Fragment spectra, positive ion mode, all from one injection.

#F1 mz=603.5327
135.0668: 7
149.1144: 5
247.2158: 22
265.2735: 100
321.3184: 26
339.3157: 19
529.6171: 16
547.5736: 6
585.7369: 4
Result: Composition C39H71O4+; not identified further. A better scan would help confirm this. Elutes at 71.2 min.

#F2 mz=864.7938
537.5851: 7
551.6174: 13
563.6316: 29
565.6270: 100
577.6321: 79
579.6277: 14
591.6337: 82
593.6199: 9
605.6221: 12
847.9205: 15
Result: Composition C54H106NO6+; not identified further. A better scan would help confirm this. Elutes at 71.4 min.
Peak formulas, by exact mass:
m/z 565.6270 C39H81O+
m/z 577.6321 C40H81O+
m/z 593.6199 C40H81O2+
m/z 605.6221 C41H81O2+

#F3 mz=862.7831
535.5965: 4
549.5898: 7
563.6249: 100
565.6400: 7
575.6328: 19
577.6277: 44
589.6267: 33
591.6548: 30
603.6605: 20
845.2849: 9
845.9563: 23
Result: Ion formula probably C54H104NO6+. A better scan would help confirm this. Elutes at 70.7 min.

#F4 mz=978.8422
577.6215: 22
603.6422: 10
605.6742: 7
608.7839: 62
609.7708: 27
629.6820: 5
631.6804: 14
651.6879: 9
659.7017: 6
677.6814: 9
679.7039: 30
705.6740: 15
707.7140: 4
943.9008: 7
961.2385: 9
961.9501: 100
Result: Ion formula probably C63H112NO6+. A better scan would help confirm this. Elutes at 71.2 min.

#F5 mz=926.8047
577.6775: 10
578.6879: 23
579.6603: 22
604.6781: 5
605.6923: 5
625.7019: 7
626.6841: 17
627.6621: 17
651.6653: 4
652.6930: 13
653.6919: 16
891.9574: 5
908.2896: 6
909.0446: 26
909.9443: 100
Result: Ion formula probably C59H106NO6+. What was isolated is the M+2 isotope of that ion. Elutes at 70.3 min.

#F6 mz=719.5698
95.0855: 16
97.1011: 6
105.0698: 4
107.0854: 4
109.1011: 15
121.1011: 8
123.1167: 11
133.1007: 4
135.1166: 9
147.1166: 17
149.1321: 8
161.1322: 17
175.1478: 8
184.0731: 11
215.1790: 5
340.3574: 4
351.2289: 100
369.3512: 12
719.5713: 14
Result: Likely the lipid CE 22:6 (C49H76O2, [M+Na]+). Elutes at 71.4 min.
Peak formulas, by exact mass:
m/z 95.0855 C7H11+
m/z 97.1011 C7H13+
m/z 105.0698 C8H9+
m/z 107.0854 C8H11+
m/z 109.1011 C8H13+
m/z 121.1011 C9H13+
m/z 123.1167 C9H15+
m/z 133.1007 C10H13+
m/z 135.1166 C10H15+
m/z 147.1166 C11H15+
m/z 149.1321 C11H17+
m/z 161.1322 C12H17+
m/z 175.1478 C13H19+
m/z 215.1790 C16H23+
m/z 351.2289 C22H32NaO2+
m/z 719.5713 C49H76NaO2+ (precursor)

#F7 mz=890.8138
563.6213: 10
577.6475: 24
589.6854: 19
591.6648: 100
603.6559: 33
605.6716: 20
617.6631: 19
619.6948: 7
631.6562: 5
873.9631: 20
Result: Composition C56H108NO6+; not identified further. Likely class: Glycerolipids. A better scan would help confirm this. Elutes at 71.4 min.
Peak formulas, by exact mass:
m/z 617.6631 C43H85O+

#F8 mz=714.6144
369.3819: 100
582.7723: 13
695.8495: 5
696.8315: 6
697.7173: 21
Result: Ion formula probably C49H80NO2+. A better scan would help confirm this. Much of the strong signal is not assigned to this ion. Elutes at 71.3 min.

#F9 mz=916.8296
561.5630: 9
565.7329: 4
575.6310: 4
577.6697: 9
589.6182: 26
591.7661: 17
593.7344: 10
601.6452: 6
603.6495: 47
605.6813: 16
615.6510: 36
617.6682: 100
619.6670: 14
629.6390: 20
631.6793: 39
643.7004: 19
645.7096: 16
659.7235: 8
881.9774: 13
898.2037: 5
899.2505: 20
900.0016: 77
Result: Ion formula probably C58H110NO6+. Elutes at 71.6 min.

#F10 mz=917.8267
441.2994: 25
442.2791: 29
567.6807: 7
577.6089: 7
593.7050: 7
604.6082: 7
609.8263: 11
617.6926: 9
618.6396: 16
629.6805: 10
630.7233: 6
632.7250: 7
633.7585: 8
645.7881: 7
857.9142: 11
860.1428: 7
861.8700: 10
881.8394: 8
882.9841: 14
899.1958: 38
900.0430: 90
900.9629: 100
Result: Ion formula probably C57H109N2O6+. Another ion of the same compound would help confirm this. Elutes at 71.2 min.

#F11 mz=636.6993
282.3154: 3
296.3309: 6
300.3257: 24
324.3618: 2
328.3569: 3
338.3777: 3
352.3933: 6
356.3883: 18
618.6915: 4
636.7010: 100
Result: Ion formula probably C43H90NO+. Elutes at 70.6 min.
Peak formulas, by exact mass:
m/z 282.3154 C19H40N+
m/z 296.3309 C20H42N+
m/z 300.3257 C19H42NO+
m/z 324.3618 C22H46N+
m/z 328.3569 C21H46NO+
m/z 338.3777 C23H48N+
m/z 352.3933 C24H50N+
m/z 356.3883 C23H50NO+
m/z 618.6915 C43H88N+
m/z 636.7010 C43H90NO+ (precursor)

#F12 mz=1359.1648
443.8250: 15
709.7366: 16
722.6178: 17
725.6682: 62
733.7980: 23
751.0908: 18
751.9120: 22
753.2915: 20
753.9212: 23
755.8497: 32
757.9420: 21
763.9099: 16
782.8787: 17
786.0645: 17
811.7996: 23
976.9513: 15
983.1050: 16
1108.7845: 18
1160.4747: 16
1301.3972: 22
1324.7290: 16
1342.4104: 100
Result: Ion formula probably C94H152NO4+. Another ion of the same compound would help confirm this. Much of the strong signal is not assigned to this ion. Elutes at 71.2 min.

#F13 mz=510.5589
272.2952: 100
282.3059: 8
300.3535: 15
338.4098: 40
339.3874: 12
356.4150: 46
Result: Likely formula C34H72NO ([M]+, ion C34H72NO+). A better scan would help confirm this. Elutes at 71.1 min.
Candidates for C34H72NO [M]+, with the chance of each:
12% CCCCCCCCCCCCCCCCC[N+](CCO)(CCCC)CCCCCCCCCCC (in silico)
88% other
Peak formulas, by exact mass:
m/z 272.2952 C17H38NO+

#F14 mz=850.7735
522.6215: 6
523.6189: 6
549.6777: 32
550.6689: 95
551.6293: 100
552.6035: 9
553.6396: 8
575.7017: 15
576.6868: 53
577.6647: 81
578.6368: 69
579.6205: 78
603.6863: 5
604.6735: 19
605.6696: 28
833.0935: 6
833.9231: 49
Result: Ion formula probably C53H102NO6+. What was isolated is the M+2 isotope of that ion. Elutes at 70.4 min.

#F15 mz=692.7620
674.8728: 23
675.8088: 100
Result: Likely inorganic or metal-containing ion. A better scan would help confirm this. Elutes at 70.9 min.

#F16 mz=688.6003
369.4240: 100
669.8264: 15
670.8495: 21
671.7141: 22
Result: Ion formula probably C47H78NO2+. A better scan would help confirm this. Much of the strong signal is not assigned to this ion. Elutes at 71.0 min.

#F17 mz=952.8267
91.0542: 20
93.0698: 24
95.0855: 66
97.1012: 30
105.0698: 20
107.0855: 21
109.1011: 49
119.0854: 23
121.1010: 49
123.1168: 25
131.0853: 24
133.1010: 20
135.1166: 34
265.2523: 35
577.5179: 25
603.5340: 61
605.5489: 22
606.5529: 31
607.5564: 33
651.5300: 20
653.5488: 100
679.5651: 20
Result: Ion formula probably C61H110NO6+. A better scan would help confirm this. Elutes at 70.9 min.
Peak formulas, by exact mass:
m/z 91.0542 C7H7+
m/z 93.0698 C7H9+
m/z 95.0855 C7H11+
m/z 97.1012 C7H13+
m/z 105.0698 C8H9+
m/z 107.0855 C8H11+
m/z 109.1011 C8H13+
m/z 119.0854 C9H11+
m/z 121.1010 C9H13+
m/z 123.1168 C9H15+
m/z 131.0853 C10H11+
m/z 133.1010 C10H13+
m/z 135.1166 C10H15+
m/z 265.2523 C18H33O+
m/z 577.5179 C37H69O4+
m/z 603.5340 C39H71O4+
m/z 605.5489 C39H73O4+
m/z 651.5300 C43H71O4+
m/z 653.5488 C43H73O4+
m/z 679.5651 C45H75O4+

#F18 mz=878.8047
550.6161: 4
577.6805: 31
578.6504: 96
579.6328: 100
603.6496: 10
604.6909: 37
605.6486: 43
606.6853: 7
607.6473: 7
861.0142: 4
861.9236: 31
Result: Ion formula probably C55H106NO6+. What was isolated is the M+2 isotope of that ion. Elutes at 71.1 min.

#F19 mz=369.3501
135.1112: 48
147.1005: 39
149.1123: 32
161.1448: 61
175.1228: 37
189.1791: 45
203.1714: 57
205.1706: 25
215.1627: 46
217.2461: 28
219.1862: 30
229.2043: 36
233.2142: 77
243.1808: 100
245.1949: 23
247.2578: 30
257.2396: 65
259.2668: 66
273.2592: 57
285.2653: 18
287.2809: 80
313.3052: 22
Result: Composition C27H45+; not identified further. A better scan would help confirm this. Much of the strong signal is not assigned to this ion. Elutes at 71.0 min.

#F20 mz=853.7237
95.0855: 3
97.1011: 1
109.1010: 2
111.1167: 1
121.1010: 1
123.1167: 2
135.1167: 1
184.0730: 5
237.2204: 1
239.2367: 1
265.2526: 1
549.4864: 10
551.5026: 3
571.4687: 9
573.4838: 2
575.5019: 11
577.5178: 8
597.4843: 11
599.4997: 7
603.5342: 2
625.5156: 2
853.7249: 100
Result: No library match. No formula scored well. By mass alone: 135.1167 C10H15+, 123.1167 C9H15+, 121.1010 C9H13+, 111.1167 C8H15+, 109.1010 C8H13+, 97.1011 C7H13+, 95.0855 C7H11+. Elutes at 70.5 min.

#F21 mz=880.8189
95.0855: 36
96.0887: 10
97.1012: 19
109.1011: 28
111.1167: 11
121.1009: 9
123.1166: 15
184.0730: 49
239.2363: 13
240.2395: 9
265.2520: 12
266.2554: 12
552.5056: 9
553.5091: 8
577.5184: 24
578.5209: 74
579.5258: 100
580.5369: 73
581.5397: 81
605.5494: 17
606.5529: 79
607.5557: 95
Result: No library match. No formula scored well. By mass alone: 123.1166 C9H15+, 121.1009 C9H13+, 111.1167 C8H15+, 109.1011 C8H13+, 97.1012 C7H13+, 95.0855 C7H11+. Elutes at 71.7 min.

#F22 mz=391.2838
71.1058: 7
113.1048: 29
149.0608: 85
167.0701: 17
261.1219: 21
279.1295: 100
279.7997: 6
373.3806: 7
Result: Ion formula probably C24H39O4+. Much of the strong signal is not assigned to this ion. Elutes at 70.4 min.

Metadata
Source: Homo sapiens
MS platform: LTQ Orbitrap Velos
Study design: Lipidomics of primary human lung fibroblasts infected with recombinant MERS coronavirus (icMERS-CoV) or mock-infected, sampled over a 0 to 48 h time course. The design aims to capture host lipid responses to infection.
Sample metadata: time: 36 h; method: lipidomics LC-MS/MS, HSST3 column, positive mode; treatment: mock infection (control); material: primary lung fibroblasts
Data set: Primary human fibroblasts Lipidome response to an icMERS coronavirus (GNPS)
